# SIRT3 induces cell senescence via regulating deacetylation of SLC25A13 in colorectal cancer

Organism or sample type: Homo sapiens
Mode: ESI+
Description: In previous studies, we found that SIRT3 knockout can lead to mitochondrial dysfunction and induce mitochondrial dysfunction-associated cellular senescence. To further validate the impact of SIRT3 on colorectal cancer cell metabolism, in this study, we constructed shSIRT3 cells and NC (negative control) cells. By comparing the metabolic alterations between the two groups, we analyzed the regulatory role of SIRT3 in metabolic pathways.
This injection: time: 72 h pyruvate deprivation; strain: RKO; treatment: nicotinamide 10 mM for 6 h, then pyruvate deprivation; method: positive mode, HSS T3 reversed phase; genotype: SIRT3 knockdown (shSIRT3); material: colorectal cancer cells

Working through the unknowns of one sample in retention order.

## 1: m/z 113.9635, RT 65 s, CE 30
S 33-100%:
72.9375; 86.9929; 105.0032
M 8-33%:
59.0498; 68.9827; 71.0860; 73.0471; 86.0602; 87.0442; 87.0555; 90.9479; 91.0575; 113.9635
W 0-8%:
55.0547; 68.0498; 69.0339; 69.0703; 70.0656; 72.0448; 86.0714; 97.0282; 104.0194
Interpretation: Probably not a sample metabolite as such: iron adduct ion, FeC2H4NO+. This scan alone may not settle the call. The spectrum may be mixed.

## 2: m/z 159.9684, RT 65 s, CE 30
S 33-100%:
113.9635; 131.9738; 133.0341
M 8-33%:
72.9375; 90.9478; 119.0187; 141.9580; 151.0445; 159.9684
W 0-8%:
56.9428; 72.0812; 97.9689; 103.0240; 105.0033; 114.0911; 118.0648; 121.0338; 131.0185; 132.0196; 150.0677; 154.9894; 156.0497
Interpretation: Neutral losses: CO to 131.9738, CH2O2 to 113.9635. Formula: undetermined. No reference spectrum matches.

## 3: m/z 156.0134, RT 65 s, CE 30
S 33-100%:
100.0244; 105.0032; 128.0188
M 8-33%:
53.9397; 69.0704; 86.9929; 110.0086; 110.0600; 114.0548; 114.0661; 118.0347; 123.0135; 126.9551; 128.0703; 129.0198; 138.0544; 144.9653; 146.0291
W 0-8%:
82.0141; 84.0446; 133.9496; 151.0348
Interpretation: Probably not a sample metabolite as such: magnesium adduct ion, MgC4H6NO4+.

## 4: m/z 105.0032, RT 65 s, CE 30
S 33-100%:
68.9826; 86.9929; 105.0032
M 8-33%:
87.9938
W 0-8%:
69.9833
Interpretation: Neutral losses: H2O to 86.9929, 2 H2O to 68.9826. Formula: undetermined. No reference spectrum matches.

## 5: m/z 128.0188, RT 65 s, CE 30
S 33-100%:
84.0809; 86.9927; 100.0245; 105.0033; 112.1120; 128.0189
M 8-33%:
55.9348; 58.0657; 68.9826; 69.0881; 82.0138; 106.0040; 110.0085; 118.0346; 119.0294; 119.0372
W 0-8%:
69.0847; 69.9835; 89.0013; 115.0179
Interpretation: Probably not a sample metabolite as such: magnesium adduct ion, MgC3H6NO3+.

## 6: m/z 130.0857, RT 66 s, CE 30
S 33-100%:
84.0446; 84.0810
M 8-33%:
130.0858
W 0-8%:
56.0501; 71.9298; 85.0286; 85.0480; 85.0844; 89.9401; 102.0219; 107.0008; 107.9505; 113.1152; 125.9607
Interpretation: [M+H]+ of C6H11NO2; best candidate, uncertain: Pipecolic acid, O=C(O)C1CCCCN1. The spectrum may be mixed.
Assigned peaks: m/z 84.0446 C4H6NO+ (C2H6O lost); m/z 84.0810 C5H10N+ (CH2O2 lost); m/z 130.0858 C6H12NO2+ (precursor)
Chance of each structure for C6H11NO2 [M+H]+: Pipecolic acid, O=C(O)C1CCCCN1 51%; none of these 49%

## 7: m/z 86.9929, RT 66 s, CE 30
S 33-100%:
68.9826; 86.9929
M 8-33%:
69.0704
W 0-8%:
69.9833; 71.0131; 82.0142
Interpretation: Neutral losses: H2O to 68.9826. Formula: undetermined. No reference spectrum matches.

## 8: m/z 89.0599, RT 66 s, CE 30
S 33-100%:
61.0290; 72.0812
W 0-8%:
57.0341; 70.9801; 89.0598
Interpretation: C4H9O2+; most likely C4H8O2 as [M+H]+. No structure assigned.
Assigned peaks: m/z 61.0290 C2H5O2+ (C2H4 lost); m/z 89.0598 C4H9O2+ (precursor)
Chance of each structure for C4H8O2 [M+H]+: Ethyl acetate, CCOC(C)=O 41%; 2-methoxy-3-methyloxirane, COC1OC1C 5%; 2-methyloxetan-2-ol, CC1(O)CCO1 4%; none of these 50%

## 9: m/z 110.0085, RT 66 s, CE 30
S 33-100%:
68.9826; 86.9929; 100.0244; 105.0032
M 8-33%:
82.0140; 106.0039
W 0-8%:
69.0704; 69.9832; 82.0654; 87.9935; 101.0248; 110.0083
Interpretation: Probably not a sample metabolite as such: magnesium adduct ion, MgC3H4NO2+.

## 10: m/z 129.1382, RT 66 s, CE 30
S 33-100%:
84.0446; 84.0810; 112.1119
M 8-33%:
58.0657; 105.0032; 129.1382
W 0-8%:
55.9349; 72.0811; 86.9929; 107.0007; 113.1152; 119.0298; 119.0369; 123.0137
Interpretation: C7H17N2+; most likely C7H16N2 as [M+H]+. No structure assigned. This scan alone may not settle the call. The spectrum may be mixed.
Assigned peaks: m/z 58.0657 C3H8N+ (C4H9N lost); m/z 72.0811 C4H10N+ (C3H7N lost); m/z 84.0810 C5H10N+ (C2H7N lost); m/z 112.1119 C7H14N+ (NH3 lost); m/z 129.1382 C7H17N2+ (precursor)
Chance of each structure for C7H16N2 [M+H]+: 3-pyrrolidin-1-ylpropan-1-amine, NCCCN1CCCC1 12%; 1,5-diazonane, C1CCNCCCNC1 4%; none of these 84%

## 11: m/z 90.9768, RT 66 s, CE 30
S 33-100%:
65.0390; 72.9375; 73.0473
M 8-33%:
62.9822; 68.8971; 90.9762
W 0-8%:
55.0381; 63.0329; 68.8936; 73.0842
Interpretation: Neutral losses: CO to 62.9822. Formula: undetermined. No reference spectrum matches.

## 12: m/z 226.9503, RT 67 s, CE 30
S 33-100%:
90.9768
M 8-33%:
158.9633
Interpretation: Probably not a sample metabolite as such: salt cluster ion, C3H3O6Na4+.

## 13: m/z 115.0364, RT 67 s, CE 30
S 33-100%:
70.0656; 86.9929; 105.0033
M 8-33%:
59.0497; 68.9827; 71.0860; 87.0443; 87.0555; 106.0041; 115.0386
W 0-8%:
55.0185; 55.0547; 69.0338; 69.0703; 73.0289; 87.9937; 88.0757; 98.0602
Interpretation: Probably not a sample metabolite as such: magnesium adduct ion, MgC5H8Na+. The spectrum may be mixed.

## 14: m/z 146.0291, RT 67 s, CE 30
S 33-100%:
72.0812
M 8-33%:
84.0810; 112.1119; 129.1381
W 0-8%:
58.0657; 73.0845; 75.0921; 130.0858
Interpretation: Formula: undetermined. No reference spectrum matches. The spectrum may be mixed.

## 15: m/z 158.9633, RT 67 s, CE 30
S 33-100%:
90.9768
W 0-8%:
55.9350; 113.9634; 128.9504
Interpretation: Likely inorganic or metal-containing ion.
